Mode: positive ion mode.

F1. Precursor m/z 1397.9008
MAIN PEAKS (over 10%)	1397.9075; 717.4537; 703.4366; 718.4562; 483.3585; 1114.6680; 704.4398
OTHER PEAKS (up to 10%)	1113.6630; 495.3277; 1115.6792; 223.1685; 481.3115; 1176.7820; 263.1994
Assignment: Ion formula probably C77H130NaO20+. This scan alone may not settle the call. Eluted at 948 s.

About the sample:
Species: Theonella swinhoei
MS platform: Q Exactive
Preparation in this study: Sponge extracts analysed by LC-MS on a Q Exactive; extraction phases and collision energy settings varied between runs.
Material: sponge tissue
Title: Theonella swinhoei (white chemotype)
